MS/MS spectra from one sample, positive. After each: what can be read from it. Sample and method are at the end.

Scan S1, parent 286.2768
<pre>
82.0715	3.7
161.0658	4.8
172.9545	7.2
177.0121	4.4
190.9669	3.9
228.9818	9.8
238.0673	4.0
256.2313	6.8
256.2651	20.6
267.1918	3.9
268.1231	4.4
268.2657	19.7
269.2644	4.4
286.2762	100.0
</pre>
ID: Composition C17H36NO2+; not identified further. A better scan would help confirm this. Observed at 7.0 min.

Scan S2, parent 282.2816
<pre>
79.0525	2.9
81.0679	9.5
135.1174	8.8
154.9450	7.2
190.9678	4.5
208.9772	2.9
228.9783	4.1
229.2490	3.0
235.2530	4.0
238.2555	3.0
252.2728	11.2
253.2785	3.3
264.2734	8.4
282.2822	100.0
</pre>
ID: Composition C18H36NO+; not identified further. A better scan would help confirm this. Observed at 7.0 min.

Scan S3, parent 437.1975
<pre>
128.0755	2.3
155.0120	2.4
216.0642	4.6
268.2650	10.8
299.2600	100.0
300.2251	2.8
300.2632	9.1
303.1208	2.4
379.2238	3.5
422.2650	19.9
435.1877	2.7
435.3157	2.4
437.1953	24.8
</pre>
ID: Ion formula probably C24H30NaO6+. Another ion of the same compound would help confirm this. Some main peaks are unassigned, so the spectrum may be mixed. Observed at 7.0 min.

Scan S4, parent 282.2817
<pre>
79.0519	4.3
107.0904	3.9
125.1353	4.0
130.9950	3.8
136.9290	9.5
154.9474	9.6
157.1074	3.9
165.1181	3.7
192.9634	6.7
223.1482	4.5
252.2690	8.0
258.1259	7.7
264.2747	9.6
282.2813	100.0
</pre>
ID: Composition C18H36NO+; not identified further. A better scan would help confirm this. Observed at 7.0 min.

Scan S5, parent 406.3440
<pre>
106.1049	3.6
231.0677	3.7
333.3290	44.1 <C22H41N2+ (loss of C2H3NO2)>
334.3310	10.8
337.2000	6.3
340.2300	4.8
360.3372	27.6 <C23H42N3+ (loss of CH2O2)>
361.3646	4.4
362.3454	5.5
363.3609	7.6
377.1766	3.7
377.3609	3.8
397.0453	3.4
406.3459	100.0 <C24H44N3O2+ (precursor)>
</pre>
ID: Likely formula C24H43N3O2 ([M+H]+, ion C24H44N3O2+). A better scan would help confirm this. Observed at 7.0 min.

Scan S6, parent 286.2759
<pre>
81.0707	1.8 <C6H9+>
169.0512	1.6
170.1966	1.5
190.9676	2.4
224.2445	2.4
225.1566	1.8
240.2684	6.2 <C16H34N+ (loss of CH2O2)>
250.2550	1.7 <C17H32N+ (loss of 2 H2O)>
256.2640	11.7 <C16H34NO+ (loss of CH2O)>
263.0027	1.5
268.2623	10.3 <C17H34NO+ (loss of H2O)>
277.1198	2.0
284.2839	1.9
286.2770	100.0 <C17H36NO2+ (precursor)>
</pre>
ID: Likely formula C17H35NO2 ([M+H]+, ion C17H36NO2+). Observed at 7.0 min.

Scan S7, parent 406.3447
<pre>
81.0712	3.2 <C6H9+>
167.1534	2.8 <C10H19N2+>
228.8423	3.5
268.3058	3.4
333.3295	27.5 <C22H41N2+ (loss of C2H3NO2)>
339.2166	5.3
357.2417	4.7
360.3435	17.0
361.3421	4.2
362.3556	9.3 <C23H44N3+ (loss of CO2)>
369.1618	2.8
369.2196	3.0
404.2299	3.1
406.3433	100.0 <C24H44N3O2+ (precursor)>
</pre>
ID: Likely formula C24H43N3O2 ([M+H]+, ion C24H44N3O2+). A better scan would help confirm this. Observed at 7.0 min.

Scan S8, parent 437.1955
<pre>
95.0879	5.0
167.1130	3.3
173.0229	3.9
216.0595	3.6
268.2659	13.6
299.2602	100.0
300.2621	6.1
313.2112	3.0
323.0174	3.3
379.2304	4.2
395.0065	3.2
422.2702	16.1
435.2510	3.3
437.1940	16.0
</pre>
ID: Ion formula probably C24H30NaO6+. Another ion of the same compound would help confirm this. Some main peaks are unassigned, so the spectrum may be mixed. Observed at 7.0 min.

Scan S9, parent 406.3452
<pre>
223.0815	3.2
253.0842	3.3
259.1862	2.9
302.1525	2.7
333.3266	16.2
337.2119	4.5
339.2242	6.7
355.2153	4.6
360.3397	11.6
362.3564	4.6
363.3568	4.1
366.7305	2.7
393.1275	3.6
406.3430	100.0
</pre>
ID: Ion formula probably C24H44N3O2+. A better scan would help confirm this. Observed at 7.0 min.

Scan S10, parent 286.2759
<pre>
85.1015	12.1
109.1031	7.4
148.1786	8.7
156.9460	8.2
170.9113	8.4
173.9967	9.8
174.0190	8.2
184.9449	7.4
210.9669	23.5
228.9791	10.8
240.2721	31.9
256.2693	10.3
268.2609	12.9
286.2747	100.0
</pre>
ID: Composition C17H36NO2+; not identified further. A better scan would help confirm this. Observed at 7.1 min.

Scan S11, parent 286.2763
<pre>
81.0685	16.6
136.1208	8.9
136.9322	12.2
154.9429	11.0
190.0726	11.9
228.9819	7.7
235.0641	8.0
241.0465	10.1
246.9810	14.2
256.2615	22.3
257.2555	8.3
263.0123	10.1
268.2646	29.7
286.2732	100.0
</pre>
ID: Composition C17H36NO2+; not identified further. A better scan would help confirm this. Observed at 7.1 min.

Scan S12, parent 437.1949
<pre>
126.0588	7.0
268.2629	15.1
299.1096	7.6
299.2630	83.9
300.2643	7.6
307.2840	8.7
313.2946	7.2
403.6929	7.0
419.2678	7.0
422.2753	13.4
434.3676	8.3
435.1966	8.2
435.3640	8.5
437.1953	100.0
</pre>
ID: Formula: undetermined. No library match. Observed at 7.2 min.

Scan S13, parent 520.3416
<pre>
131.0860	7.9 <C10H11+>
141.1046	10.5
184.0738	100.0
185.0700	8.4
223.1710	9.4 <C14H23O2+>
320.1054	9.2
337.2556	9.7
346.1189	8.9
437.2050	8.4
454.2203	12.3
481.3456	12.0
517.3101	11.5
518.3736	10.2
520.3446	93.5 <C26H51NO7P+ (precursor)>
</pre>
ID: Likely formula C26H50NO7P ([M+H]+, ion C26H51NO7P+). A better scan would help confirm this. Observed at 7.2 min.

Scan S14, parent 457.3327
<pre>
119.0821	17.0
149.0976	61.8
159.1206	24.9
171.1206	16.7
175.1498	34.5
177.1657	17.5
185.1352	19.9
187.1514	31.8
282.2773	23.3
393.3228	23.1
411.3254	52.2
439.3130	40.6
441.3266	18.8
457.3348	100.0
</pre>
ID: Ion formula probably C29H45O4+. Observed at 7.2 min.

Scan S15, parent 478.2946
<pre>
95.0843	18.4 <C7H11+>
119.0851	22.5 <C9H11+>
176.1547	17.0
177.1649	15.1 <C13H21+>
198.0555	17.0 <C12H8NO2+>
245.2258	21.4 <C18H29+>
262.9578	14.8
306.2851	20.3
337.2693	94.5
338.2795	38.7 <C17H41NO3P+>
458.3373	18.1
460.2839	34.7 <C23H43NO6P+ (loss of H2O)>
476.2548	14.4
478.2955	100.0 <C23H45NO7P+ (precursor)>
</pre>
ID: Ion formula probably C23H45NO7P+. Likely class: Glycerophospholipids. Observed at 7.2 min.

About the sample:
Organism: Mus musculus
Acquired on: maXis
Study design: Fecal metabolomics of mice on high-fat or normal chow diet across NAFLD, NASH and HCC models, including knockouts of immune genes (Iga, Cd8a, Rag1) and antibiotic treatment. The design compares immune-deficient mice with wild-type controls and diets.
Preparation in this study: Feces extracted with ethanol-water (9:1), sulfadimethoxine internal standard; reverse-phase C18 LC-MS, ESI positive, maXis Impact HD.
Extract: ethanol-water (9:1)
Material: feces
Time: 6 months
Genotype: Cd8a knockout
Health: obese, CD8KO
Strain: C57Bl/6
Antibiotics: none
Treatment: normal chow diet
Method: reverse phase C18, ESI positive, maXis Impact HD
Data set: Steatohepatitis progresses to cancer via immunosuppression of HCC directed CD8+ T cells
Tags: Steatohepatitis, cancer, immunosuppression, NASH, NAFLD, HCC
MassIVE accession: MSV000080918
